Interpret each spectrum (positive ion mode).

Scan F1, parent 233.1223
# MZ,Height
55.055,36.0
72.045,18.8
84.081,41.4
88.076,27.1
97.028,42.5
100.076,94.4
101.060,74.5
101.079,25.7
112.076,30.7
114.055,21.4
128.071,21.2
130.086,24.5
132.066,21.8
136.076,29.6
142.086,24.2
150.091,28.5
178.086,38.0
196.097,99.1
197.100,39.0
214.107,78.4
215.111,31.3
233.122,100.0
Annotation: Ion formula C10H18NO5+; adduct and structure open. The selected precursor is its M+1 isotope peak. (p = 0.96). tR 20 s.

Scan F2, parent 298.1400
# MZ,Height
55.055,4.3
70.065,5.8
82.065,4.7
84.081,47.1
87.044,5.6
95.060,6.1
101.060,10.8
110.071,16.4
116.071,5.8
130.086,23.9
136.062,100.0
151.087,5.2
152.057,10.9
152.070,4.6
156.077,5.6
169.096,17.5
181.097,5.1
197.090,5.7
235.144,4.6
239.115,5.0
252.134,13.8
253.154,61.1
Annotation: Precursor loses CH2O2 to 252.134. Fragments with one fitting formula: 156.077 C6H10N3O2+, 151.087 C8H11N2O+, 136.062 C5H6N5+, 130.086 C6H12NO2+, 116.071 C5H10NO2+, 110.071 C5H8N3+, 101.060 C5H9O2+, 95.060 C5H7N2+, 87.044 C4H7O2+, 84.081 C5H10N+, 70.065 C4H8N+. Commonly read as 136.062 (protonated adenine), 110.071 (histidine immonium), 84.081 (lysine or pipecolate immonium), though other structures fit. tR 20 s.

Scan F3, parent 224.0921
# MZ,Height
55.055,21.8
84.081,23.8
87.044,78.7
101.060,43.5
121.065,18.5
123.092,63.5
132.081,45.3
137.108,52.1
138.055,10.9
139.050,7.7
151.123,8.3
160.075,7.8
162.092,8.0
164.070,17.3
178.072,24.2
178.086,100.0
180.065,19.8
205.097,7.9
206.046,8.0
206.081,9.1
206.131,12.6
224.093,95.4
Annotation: Tentative composition C11H14NO4+. (p = 0.59). tR 31 s.
Peaks:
  224.093: precursor
  206.081: C11H12NO3+
  180.065: C9H10NO3+
  178.086: C10H12NO2+
  164.070: C9H10NO2+
  162.092: C10H12NO+
  160.075: C10H10NO+
  138.055: C7H8NO2+
  132.081: C9H10N+
  121.065: C8H9O+
  101.060: C5H9O2+
  87.044: C4H7O2+
  84.081: C5H10N+
  55.055: C4H7+

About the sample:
Sample origin: Mus musculus
MS platform: Q Exactive
Preparation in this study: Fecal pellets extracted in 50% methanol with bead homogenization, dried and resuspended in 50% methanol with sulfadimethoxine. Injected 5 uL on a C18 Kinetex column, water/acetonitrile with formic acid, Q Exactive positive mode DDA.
Sample metadata: social defeat: SD; material: feces; treatment: vehicle (borate-buffered saline); time: day -1; method: C18 reverse phase, positive mode, Q Exactive; setting: normal light:dark cycle; strain: C57BL/6N; latitude and longitude as deposited: 40.10 N, 107.25 W
Study: ONR Primary - Stool
Keywords: GNPS, stool, sleep, metabolomics
